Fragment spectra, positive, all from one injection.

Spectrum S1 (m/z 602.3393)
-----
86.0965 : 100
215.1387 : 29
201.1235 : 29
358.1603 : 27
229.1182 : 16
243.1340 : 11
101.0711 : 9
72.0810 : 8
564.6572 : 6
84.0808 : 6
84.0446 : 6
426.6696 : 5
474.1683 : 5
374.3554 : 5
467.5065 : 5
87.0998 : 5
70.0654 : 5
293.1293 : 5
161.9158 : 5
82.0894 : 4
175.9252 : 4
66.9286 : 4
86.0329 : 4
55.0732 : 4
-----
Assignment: Ion formula probably C27H48N5O10+. Retention time: 182 s.
Peak formulas, by exact mass: 70.0654 = C4H8N+ | 72.0810 = C4H10N+ | 84.0446 = C4H6NO+ | 84.0808 = C5H10N+ | 86.0965 = C5H12N+ | 101.0711 = C4H9N2O+ | 201.1235 = C9H17N2O3+ | 215.1387 = C10H19N2O3+ | 229.1182 = C10H17N2O4+ | 243.1340 = C11H19N2O4+ | 293.1293 = C18H17N2O2+ | 358.1603 = C15H24N3O7+

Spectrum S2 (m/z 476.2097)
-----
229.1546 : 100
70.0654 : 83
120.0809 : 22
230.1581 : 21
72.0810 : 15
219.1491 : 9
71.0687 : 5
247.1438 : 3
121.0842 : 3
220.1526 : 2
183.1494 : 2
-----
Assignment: Small ions: 120.0809 C8H10N+, 72.0810 C4H10N+, 70.0654 C4H8N+. Often a marker: 120.0809 (phenylalanine immonium), 70.0654 (proline immonium); isomers are possible. Retention time: 183 s.

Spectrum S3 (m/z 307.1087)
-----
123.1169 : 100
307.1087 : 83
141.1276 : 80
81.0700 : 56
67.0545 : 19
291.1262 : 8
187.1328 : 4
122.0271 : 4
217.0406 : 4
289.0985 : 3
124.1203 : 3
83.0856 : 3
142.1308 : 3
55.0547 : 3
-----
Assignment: Tentative formulas, best first: C16H20O4P+ (77% of fragment height). Small ions: 141.1276 C9H17O+, 123.1169 C9H15+, 81.0700 C6H9+, 67.0545 C5H7+. Retention time: 185 s.

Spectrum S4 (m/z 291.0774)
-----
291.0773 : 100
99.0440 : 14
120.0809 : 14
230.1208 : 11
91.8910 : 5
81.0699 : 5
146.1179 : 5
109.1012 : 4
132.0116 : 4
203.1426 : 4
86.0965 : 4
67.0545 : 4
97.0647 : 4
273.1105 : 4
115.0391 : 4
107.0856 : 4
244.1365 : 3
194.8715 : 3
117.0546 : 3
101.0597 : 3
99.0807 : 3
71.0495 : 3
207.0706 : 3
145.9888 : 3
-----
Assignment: C12H16N2NaO3S+; most likely C12H16N2O3S as [M+Na]+. No structure assigned. A better scan would help confirm this. Retention time: 188 s.
Peak formulas, by exact mass: 67.0545 = C5H7+ | 71.0495 = C4H7O+ | 81.0699 = C6H9+ | 86.0965 = C5H12N+ | 97.0647 = C6H9O+ loss of C6H7N2NaO2S | 99.0440 = C5H7O2+ loss of C7H9N2NaOS | 99.0807 = C6H11O+ loss of C6H5N2NaO2S | 101.0597 = C5H9O2+ loss of C7H7N2NaOS | 107.0856 = C8H11+ loss of C4H5N2NaO3S | 109.1012 = C8H13+ loss of C4H3N2NaO3S | 115.0391 = C5H7O3+ loss of C7H9N2NaS | 117.0546 = C5H9O3+ loss of C7H7N2NaS | 120.0809 = C8H10N+ loss of C4H6NNaO3S | 132.0116 = C4H6NO2S+ loss of C8H10NNaO | 145.9888 = C2H5NNaO3S+ loss of C10H11N | 207.0706 = C11H13NOS+• | 291.0773 = C12H16N2NaO3S+ precursor

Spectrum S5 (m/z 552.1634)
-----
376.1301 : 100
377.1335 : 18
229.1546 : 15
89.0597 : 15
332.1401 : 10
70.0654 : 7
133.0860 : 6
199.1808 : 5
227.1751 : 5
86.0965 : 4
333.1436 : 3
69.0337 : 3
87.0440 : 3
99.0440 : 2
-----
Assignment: Ion formula probably C24H27FN3O11+. Retention time: 190 s.
Peak formulas, by exact mass: 70.0654 = C4H8N+ | 86.0965 = C5H12N+ | 89.0597 = C4H9O2+ | 133.0860 = C6H13O3+ | 229.1546 = C11H21N2O3+ | 376.1301 = C18H19FN3O5+ loss of C6H8O6

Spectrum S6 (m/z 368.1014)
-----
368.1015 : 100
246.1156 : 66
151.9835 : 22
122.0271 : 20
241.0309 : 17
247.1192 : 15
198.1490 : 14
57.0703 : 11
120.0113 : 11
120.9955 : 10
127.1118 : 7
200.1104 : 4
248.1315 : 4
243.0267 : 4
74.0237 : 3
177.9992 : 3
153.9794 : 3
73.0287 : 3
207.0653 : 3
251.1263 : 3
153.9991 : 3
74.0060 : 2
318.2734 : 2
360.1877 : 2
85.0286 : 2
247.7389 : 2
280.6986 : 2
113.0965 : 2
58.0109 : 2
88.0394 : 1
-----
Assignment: [M+Na]+ of C17H16FN3O4; best candidate, uncertain: 3-oxociprofloxacin, O=C1CN(c2cc3c(cc2F)c(=O)c(C(=O)O)cn3C2CC2)CCN1. Likely class: Quinolines and derivatives. Another ion of the same compound would help confirm this. Retention time: 191 s.
Peak formulas, by exact mass: 57.0703 = C4H9+ | 73.0287 = C3H5O2+ | 74.0237 = C2H4NO2+ | 122.0271 = C6H3FN2+• | 151.9835 = C3HN2NaO4+• | 207.0653 = C11H11O4+ loss of C6H5FN3Na | 246.1156 = C14H15FN2O+• | 368.1015 = C17H16FN3NaO4+ precursor

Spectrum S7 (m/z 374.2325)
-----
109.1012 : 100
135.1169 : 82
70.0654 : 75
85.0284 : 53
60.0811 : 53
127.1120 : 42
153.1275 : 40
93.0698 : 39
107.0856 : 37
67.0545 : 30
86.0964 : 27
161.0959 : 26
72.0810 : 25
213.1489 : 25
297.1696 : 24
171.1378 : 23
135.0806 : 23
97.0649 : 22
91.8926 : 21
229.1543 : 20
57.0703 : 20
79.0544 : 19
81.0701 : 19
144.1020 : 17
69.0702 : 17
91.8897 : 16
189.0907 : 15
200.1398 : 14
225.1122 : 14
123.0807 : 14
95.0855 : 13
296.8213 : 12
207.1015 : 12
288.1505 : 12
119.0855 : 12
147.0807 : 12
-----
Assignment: Ion formula probably C22H32NO4+. Retention time: 192 s.
Peak formulas, by exact mass: 57.0703 = C4H9+ | 60.0811 = C3H10N+ | 67.0545 = C5H7+ | 69.0702 = C5H9+ | 70.0654 = C4H8N+ | 72.0810 = C4H10N+ | 79.0544 = C6H7+ | 81.0701 = C6H9+ | 85.0284 = C4H5O2+ | 86.0964 = C5H12N+ | 93.0698 = C7H9+ | 95.0855 = C7H11+ | 97.0649 = C6H9O+ | 107.0856 = C8H11+ | 109.1012 = C8H13+ | 119.0855 = C9H11+ | 123.0807 = C8H11O+ | 127.1120 = C8H15O+ | 135.0806 = C9H11O+ | 135.1169 = C10H15+ | 144.1020 = C7H14NO2+ | 147.0807 = C10H11O+ | 153.1275 = C10H17O+ | 161.0959 = C11H13O+ | 171.1378 = C10H19O2+ | 189.0907 = C12H13O2+ loss of C10H19NO2 | 207.1015 = C12H15O3+ loss of C10H17NO | 213.1489 = C12H21O3+ loss of C10H11NO | 225.1122 = C12H17O4+ loss of C10H15N | 288.1505 = C21H20O+•

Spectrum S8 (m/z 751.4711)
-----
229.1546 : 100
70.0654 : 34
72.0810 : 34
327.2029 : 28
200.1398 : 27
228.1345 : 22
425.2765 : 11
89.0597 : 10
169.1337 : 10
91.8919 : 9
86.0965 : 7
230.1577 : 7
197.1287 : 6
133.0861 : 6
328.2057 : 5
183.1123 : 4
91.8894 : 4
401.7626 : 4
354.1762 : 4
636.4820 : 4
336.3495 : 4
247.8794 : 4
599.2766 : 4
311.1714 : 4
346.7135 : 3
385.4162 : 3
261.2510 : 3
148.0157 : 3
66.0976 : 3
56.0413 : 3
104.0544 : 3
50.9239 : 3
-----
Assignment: Tentative formulas, best first: C36H63N8O9+ (84% of fragment height). Small ions: 169.1337 C9H17N2O+, 133.0861 C6H13O3+, 89.0597 C4H9O2+, 86.0965 C5H12N+, 72.0810 C4H10N+, 70.0654 C4H8N+. Often a marker: 70.0654 (proline immonium); isomers are possible. Retention time: 193 s.

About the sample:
Source: Homo sapiens
Instrument: Q Exactive
Preparation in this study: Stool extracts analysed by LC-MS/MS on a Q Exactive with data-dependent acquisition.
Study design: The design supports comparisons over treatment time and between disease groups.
Run details: clinical group: Crohn's disease; material: feces; time: week 0
Dataset: Untargeted Metabolomics Samples UCSD
Accession: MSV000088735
